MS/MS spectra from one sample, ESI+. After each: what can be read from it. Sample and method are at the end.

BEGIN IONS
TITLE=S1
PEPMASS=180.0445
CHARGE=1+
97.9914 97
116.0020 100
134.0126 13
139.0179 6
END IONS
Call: Reads as calcium adduct ion (CaC6H10N3O+). (p = 0.90). Observed at 3.2 min.

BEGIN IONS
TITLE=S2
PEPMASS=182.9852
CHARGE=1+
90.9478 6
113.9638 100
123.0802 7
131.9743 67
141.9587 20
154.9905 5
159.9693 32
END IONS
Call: Likely inorganic or metal-containing ion. This scan alone may not settle the call. (p = 0.78). Observed at 3.1 min.

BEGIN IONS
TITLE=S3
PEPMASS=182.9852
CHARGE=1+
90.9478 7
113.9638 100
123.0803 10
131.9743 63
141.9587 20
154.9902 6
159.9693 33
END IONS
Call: Likely inorganic or metal-containing ion. This scan alone may not settle the call. (p = 0.78). Observed at 3.6 min.

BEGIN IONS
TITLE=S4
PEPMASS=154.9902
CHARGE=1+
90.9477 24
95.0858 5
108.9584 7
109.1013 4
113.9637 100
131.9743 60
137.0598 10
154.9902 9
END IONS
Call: Reads as iron adduct ion (FeC4H7N2O+). (p = 0.92). Observed at 3.5 min.

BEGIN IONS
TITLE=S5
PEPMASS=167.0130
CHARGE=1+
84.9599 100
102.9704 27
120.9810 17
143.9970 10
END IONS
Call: Likely inorganic or metal-containing ion. (p = 0.80). Observed at 2.8 min.

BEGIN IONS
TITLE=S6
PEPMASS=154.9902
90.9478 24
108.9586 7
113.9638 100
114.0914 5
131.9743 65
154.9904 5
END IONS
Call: Reads as iron adduct ion (FeC4H7N2O+). (p = 0.92). Observed at 3.1 min.

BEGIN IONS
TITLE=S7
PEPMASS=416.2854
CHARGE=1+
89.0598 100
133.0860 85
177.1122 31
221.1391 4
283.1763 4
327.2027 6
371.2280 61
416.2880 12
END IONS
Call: Likely formula C18H38O9 ([M+NH4]+, ion C18H42NO9+). (p = 0.84). Observed at 3.6 min.
Peak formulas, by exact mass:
  416.2880 precursor
  371.2280 C16H35O9+ (C2H7N lost)
  327.2027 C14H31O8+ (C4H11NO lost)
  283.1763 C12H27O7+
  221.1391 C10H21O5+
  177.1122 C8H17O4+
  133.0860 C6H13O3+
  89.0598 C4H9O2+
Possible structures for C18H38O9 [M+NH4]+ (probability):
  3,6,9,12,15,18,21,24-octaoxahexacosan-1-ol, CCOCCOCCOCCOCCOCCOCCOCCOCCO, p=0.41
  not listed, p=0.59

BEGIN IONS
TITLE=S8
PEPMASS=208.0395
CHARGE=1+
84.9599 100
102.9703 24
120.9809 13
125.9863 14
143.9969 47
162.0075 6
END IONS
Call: Reads as calcium adduct ion (CaC7H10N3O2+). (p = 0.80). Observed at 2.3 min.

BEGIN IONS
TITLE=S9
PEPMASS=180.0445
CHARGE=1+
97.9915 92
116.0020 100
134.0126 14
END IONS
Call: Reads as calcium adduct ion (CaC6H10N3O+). (p = 0.90). Observed at 1.2 min.

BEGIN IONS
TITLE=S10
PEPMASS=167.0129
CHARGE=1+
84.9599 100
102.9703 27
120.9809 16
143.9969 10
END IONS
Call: Likely inorganic or metal-containing ion. (p = 0.80). Observed at 1.0 min.

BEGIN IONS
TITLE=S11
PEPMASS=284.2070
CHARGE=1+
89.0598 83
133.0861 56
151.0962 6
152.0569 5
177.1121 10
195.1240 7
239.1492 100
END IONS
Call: Tentatively 3,6,9,12,15-Pentaoxaheptadecan-1-ol, CCOCCOCCOCCOCCOCCO (C12H26O6, [M+NH4]+). (p = 0.55). Observed at 2.4 min.
Peak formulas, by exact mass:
  239.1492 C10H23O6+ (C2H7N lost)
  151.0962 C6H15O4+
  133.0861 C6H13O3+
  89.0598 C4H9O2+
Possible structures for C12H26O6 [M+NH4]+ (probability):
  3,6,9,12,15-Pentaoxaheptadecan-1-ol, CCOCCOCCOCCOCCOCCO, p=0.55
  not listed, p=0.45

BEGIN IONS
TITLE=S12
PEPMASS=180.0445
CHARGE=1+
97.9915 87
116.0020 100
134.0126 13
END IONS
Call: Reads as calcium adduct ion (CaC6H10N3O+). (p = 0.90). Observed at 2.1 min.

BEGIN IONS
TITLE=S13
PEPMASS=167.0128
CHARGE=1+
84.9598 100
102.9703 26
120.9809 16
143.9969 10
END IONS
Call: Likely inorganic or metal-containing ion. (p = 0.80). Observed at 3.3 min.

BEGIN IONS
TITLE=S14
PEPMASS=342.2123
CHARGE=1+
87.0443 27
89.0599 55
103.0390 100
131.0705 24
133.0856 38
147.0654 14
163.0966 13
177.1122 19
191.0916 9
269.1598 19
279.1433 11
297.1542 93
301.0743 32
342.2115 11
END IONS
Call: [M+NH4]+ of C14H28O8; a weak lead is CCOC(=O)COCCOCCOCCOCCOCCO or something close to it. (p = 0.51). Observed at 3.0 min.
Peak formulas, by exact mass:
  342.2115 precursor
  297.1542 C12H25O8+ (C2H7N lost)
  279.1433 C12H23O7+ (C2H9NO lost)
  269.1598 C11H25O7+ (C3H7NO lost)
  177.1122 C8H17O4+
  163.0966 C7H15O4+
  147.0654 C6H11O4+
  133.0856 C6H13O3+
  131.0705 C6H11O3+
  103.0390 C4H7O3+
  89.0599 C4H9O2+
  87.0443 C4H7O2+
Possible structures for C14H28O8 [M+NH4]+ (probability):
  CCOC(=O)COCCOCCOCCOCCOCCO, p=0.42
  not listed, p=0.58

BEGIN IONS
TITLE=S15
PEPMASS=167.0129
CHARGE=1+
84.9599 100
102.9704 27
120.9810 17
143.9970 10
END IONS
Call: Likely inorganic or metal-containing ion. (p = 0.80). Observed at 2.1 min.

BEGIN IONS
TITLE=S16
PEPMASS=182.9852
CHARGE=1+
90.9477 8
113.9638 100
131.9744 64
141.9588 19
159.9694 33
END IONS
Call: Likely inorganic or metal-containing ion. (p = 0.80). Observed at 2.5 min.

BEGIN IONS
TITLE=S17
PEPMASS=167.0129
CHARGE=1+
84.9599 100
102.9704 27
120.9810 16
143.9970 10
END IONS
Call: Likely inorganic or metal-containing ion. (p = 0.80). Observed at 2.5 min.

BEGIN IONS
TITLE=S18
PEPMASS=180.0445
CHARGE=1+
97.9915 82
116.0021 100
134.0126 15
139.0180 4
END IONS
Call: Reads as calcium adduct ion (CaC6H10N3O+). (p = 0.90). Observed at 2.5 min.

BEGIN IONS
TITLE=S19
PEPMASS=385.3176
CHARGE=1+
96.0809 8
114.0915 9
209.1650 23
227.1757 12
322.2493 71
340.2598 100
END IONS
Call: Mass differences fit C2H7N to 340.2598. Formula candidates: C20H41N4O3+ 0.82. The first would be C20H40N4O3 as [M+H]+. Under C20H41N4O3+: peaks explained: 340.2598 C18H34N3O3+, 322.2493 C18H32N3O2+, 227.1757 C12H23N2O2+, 209.1650 C12H21N2O+, 114.0915 C6H12NO+, 96.0809 C6H10N+. Observed at 3.8 min.

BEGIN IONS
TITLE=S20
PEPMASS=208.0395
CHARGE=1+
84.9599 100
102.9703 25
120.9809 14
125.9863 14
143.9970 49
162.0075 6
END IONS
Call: Reads as calcium adduct ion (CaC7H10N3O2+). (p = 0.80). Observed at 2.8 min.

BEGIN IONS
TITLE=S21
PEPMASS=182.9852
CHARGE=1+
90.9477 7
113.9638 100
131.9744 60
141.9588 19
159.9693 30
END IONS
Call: Likely inorganic or metal-containing ion. (p = 0.80). Observed at 2.1 min.

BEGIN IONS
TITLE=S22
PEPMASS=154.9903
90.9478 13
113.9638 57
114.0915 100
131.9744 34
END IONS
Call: Reads as iron adduct ion (FeC4H7N2O+). (p = 0.96). Observed at 2.6 min.

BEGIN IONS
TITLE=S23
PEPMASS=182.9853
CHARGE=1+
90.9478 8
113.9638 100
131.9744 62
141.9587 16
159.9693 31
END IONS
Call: Likely inorganic or metal-containing ion. (p = 0.80). Observed at 1.5 min.

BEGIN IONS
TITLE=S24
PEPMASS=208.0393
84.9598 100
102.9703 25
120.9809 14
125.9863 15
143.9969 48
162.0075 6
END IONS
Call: Reads as calcium adduct ion (CaC7H10N3O2+). (p = 0.80). Observed at 3.8 min.

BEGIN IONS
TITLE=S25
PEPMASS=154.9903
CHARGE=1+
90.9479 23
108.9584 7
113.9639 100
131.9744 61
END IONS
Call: Reads as iron adduct ion (FeC4H7N2O+). (p = 0.92). Observed at 1.9 min.

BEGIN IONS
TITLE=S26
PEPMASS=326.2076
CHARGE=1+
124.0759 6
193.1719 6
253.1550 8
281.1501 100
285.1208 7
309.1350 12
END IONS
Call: Ion formula probably C16H28N3O4+. (p = 0.53). Observed at 3.7 min.
Peak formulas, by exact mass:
  281.1501 C14H21N2O4+ (C2H7N lost)
  253.1550 C13H21N2O3+ (C3H7NO lost)
  124.0759 C7H10NO+

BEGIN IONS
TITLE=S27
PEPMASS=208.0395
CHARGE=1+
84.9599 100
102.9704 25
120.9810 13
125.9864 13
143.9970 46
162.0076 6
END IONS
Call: Reads as calcium adduct ion (CaC7H10N3O2+). (p = 0.80). Observed at 1.9 min.

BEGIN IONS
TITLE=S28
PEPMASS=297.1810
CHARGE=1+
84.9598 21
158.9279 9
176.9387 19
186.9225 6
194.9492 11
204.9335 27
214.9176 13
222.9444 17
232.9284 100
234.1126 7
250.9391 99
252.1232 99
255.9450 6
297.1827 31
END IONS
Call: Ion formula probably C15H25N2O4+. Another ion of the same compound would help confirm this. Much of the strong signal is not assigned to this ion. Observed at 3.7 min.

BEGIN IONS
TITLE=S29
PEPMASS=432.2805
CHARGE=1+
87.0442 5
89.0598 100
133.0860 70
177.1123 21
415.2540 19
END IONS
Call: [M+NH4]+ of C18H38O10, probably Nonaethylene glycol, OCCOCCOCCOCCOCCOCCOCCOCCOCCO. Class: Organooxygen compounds. (p = 0.88). Observed at 3.9 min.
Peak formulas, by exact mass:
  415.2540 C18H39O10+ (NH3 lost)
  177.1123 C8H17O4+
  133.0860 C6H13O3+
  89.0598 C4H9O2+
  87.0442 C4H7O2+
Possible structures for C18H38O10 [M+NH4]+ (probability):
  Nonaethylene glycol, OCCOCCOCCOCCOCCOCCOCCOCCOCCO, p=0.88
  not listed, p=0.12

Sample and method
Source given for the study: environmental samples
Instrument: Q Exactive
Study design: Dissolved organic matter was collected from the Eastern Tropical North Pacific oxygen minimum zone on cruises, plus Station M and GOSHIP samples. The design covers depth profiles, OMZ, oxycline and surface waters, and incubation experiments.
Extract: solid phase extraction (PPL), methanol
Method: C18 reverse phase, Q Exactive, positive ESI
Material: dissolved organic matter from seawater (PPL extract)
Title: Lab ETNP 2017 and 2018
